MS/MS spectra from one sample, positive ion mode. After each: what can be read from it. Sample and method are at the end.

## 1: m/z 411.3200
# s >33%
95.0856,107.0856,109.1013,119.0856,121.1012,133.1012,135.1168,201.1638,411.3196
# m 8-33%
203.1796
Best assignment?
Small ions: 135.1168 C10H15+, 119.0856 C9H11+, 109.1013 C8H13+, 107.0856 C8H11+, 95.0856 C7H11+. Formula candidates: C23H43N2O4+ (score 0.68, explains 92%). If right, neutral C23H42N2O4, [M+H]+. RT 5.8 min.

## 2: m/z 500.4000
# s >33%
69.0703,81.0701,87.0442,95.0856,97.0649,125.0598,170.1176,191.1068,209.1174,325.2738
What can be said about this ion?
Small ions: 95.0856 C7H11+, 87.0442 C4H7O2+, 81.0701 C6H9+, 69.0703 C5H9+. RT 5.7 min.

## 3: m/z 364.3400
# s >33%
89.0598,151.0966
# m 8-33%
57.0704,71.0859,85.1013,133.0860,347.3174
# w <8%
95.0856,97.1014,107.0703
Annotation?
Tentatively 2-[2-(2-tetradecoxyethoxy)ethoxy]ethanol, CCCCCCCCCCCCCCOCCOCCOCCO or a related isomer (C20H42O4, [M+NH4]+). RT 5.7 min.
Chance of each structure for C20H42O4 [M+NH4]+: 0.63 2-[2-(2-tetradecoxyethoxy)ethoxy]ethanol, CCCCCCCCCCCCCCOCCOCCOCCO | 0.37 not listed

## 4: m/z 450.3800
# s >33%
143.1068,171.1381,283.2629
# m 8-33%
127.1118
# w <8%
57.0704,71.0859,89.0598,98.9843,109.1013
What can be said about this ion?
Ion formula probably C24H52NO6+. RT 5.8 min.
Chance of each structure for C24H48O6 [M+NH4]+: 0.38 2-[2-[2-(2-decoxyethoxy)ethoxy]ethoxy]ethyl hexanoate, CCCCCCCCCCOCCOCCOCCOCCOC(=O)CCCCC | 0.62 not listed

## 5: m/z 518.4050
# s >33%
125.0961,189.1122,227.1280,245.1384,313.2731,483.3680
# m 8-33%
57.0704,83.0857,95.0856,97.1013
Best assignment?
Neutral losses: H2O + NH3 to 483.3680. Ion formula probably C28H56NO7+. RT 5.8 min.

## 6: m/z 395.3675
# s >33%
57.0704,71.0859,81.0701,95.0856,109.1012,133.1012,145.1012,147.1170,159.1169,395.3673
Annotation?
C29H47+; most likely C29H50O2 as [M+H-2H2O]+. No structure assigned. RT 5.7 min.

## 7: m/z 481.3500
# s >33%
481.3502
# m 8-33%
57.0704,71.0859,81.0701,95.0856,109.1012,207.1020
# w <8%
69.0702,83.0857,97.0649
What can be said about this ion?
Ion formula probably C28H49O6+. Possibly formed in the source. RT 5.8 min.

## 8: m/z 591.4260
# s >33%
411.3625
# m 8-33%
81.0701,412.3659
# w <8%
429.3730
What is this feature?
Neutral losses: C6H12O6 to 411.3625. Tentatively CCC(CCC(C)C1CCC2C3C(=O)C=C4CC(OC5OC(CO)C(O)C(O)C5O)CCC4(C)C3CCC12C)C(C)C or a related isomer (C35H58O7, [M+H]+). RT 5.7 min.
Chance of each structure for C35H58O7 [M+H]+: 0.67 CCC(CCC(C)C1CCC2C3C(=O)C=C4CC(OC5OC(CO)C(O)C(O)C5O)CCC4(C)C3CCC12C)C(C)C | 0.33 not listed

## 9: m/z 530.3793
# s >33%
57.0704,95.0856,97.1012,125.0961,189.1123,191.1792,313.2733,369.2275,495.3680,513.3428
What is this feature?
Ion formula probably C30H53NNaO5+. This ion alone may not settle the call. RT 5.8 min.

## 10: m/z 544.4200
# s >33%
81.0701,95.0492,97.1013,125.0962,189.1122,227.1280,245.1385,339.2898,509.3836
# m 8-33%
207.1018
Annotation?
Neutral losses: H2O + NH3 to 509.3836. Ion formula probably C30H58NO7+. RT 5.8 min.

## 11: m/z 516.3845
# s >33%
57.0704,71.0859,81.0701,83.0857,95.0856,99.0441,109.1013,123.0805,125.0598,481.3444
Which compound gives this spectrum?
C28H54NO7+; most likely C28H50O7 as [M+NH4]+. No structure assigned. RT 5.9 min.

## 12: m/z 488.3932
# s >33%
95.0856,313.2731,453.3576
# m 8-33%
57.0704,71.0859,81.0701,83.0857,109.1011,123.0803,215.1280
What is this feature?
Neutral losses: H2O + NH3 to 453.3576. Ion formula probably C27H54NO6+. RT 5.9 min.

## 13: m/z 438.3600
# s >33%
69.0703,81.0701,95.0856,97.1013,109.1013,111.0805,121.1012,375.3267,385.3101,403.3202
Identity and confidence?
C26H48NO4+; most likely C26H44O4 as [M+NH4]+. No structure assigned. This scan alone may not settle the call. RT 5.8 min.

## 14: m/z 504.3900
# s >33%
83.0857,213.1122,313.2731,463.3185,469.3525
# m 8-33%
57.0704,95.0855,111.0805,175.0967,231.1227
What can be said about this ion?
Neutral losses: H2O + NH3 to 469.3525. Ion formula C27H54NO7+; adduct and structure open. RT 5.8 min.

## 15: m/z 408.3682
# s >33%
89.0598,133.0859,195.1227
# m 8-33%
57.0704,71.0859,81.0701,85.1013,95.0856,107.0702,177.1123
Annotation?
Tentatively 2-[2-[2-(2-tetradecoxyethoxy)ethoxy]ethoxy]ethanol, CCCCCCCCCCCCCCOCCOCCOCCOCCO or a related isomer (C22H46O5, [M+NH4]+). RT 5.7 min.
Chance of each structure for C22H46O5 [M+NH4]+: 0.60 2-[2-[2-(2-tetradecoxyethoxy)ethoxy]ethoxy]ethanol, CCCCCCCCCCCCCCOCCOCCOCCOCCO | 0.40 not listed

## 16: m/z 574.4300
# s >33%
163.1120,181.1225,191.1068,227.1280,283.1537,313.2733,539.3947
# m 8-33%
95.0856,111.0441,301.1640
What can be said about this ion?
Neutral losses: H2O + NH3 to 539.3947. Ion formula probably C31H60NO8+. RT 5.8 min.

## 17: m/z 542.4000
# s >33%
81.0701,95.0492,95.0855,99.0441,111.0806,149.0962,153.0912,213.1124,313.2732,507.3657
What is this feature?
Neutral losses: H2O + NH3 to 507.3657. Small ions: 95.0855 C7H11+, 81.0701 C6H9+. RT 5.8 min.

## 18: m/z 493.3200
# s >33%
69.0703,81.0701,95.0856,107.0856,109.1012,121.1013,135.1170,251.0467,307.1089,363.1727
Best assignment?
Small ions: 135.1170 C10H15+, 109.1012 C8H13+, 107.0856 C8H11+, 95.0856 C7H11+, 81.0701 C6H9+, 69.0703 C5H9+. RT 5.7 min.

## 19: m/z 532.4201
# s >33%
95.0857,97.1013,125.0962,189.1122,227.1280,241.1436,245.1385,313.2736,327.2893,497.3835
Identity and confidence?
Neutral losses: H2O + NH3 to 497.3835. Ion formula probably C29H58NO7+. RT 5.8 min.

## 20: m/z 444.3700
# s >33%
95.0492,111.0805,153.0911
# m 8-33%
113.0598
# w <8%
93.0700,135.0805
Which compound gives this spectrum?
Ion formula probably C25H50NO5+. RT 5.8 min.

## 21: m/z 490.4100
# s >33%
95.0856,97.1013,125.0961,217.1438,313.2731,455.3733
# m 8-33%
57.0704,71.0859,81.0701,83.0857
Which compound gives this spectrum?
Neutral losses: H2O + NH3 to 455.3733. Ion formula probably C27H56NO6+. RT 5.8 min.

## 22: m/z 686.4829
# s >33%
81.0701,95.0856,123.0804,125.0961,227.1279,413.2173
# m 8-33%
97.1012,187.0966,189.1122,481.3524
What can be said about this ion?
Ion formula probably C37H68NO10+. RT 5.9 min.

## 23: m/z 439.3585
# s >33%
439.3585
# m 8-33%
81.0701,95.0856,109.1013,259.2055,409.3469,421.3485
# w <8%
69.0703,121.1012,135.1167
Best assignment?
Neutral losses: H2O to 421.3485, CH2O to 409.3469. Ion formula probably C30H47O2+. This scan alone may not settle the call. RT 5.7 min.

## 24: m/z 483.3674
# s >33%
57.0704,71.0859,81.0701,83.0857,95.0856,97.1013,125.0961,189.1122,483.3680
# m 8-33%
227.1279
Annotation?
Ion formula probably C28H51O6+. Possibly formed in the source. RT 5.8 min.

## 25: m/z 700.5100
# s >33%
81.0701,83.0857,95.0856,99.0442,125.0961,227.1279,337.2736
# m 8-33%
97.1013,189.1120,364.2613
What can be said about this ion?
Small ions: 97.1013 C7H13+, 95.0856 C7H11+, 83.0857 C6H11+, 81.0701 C6H9+. Formula candidates: C42H70NO7+ (score 0.14, explains 100%). RT 5.9 min.

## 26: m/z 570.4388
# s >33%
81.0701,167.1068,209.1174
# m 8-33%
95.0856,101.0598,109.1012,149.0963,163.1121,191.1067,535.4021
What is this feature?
Neutral losses: H2O + NH3 to 535.4021. Small ions: 109.1012 C8H13+, 95.0856 C7H11+, 81.0701 C6H9+. Formula candidates: C32H60NO7+ (score 0.33, explains 100%). RT 5.7 min.

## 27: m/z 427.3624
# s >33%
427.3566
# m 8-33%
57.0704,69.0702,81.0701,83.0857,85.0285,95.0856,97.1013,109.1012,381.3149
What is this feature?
Small ions: 109.1012 C8H13+, 97.1013 C7H13+, 95.0856 C7H11+, 85.0285 C4H5O2+, 83.0857 C6H11+, 81.0701 C6H9+, 69.0702 C5H9+, 57.0704 C4H9+. Formula candidates: C23H47N4O3+ (score 0.58, explains 86%). If right, neutral C23H46N4O3, [M+H]+. RT 5.8 min.

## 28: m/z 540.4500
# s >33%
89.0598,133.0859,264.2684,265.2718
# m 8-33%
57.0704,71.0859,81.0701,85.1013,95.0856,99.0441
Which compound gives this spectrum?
Ion formula probably C28H62NO8+. This scan alone may not settle the call. RT 5.7 min.

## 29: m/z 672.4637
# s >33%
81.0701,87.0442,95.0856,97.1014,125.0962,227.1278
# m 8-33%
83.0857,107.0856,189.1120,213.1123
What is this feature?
Ion formula probably C36H66NO10+. RT 5.7 min.

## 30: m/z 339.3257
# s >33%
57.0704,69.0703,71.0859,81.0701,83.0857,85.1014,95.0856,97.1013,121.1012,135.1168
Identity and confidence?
Tentatively 8-hydroxydocosanoic acid, CCCCCCCCCCCCCCC(O)CCCCCCC(=O)O or a related isomer (C22H44O3, [M+H-H2O]+). RT 5.8 min.

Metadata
Organism: Homo sapiens
Mass spectrometer: Q Exactive
Preparation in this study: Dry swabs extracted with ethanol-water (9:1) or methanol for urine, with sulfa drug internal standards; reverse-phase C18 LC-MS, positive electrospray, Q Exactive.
Material: vagina
Method: C18 positive ESI, Q Exactive
Clinical group: healthy
Extract: ethanol-water (9:1)
Title: Amerindians UrbanizationGradient
Repository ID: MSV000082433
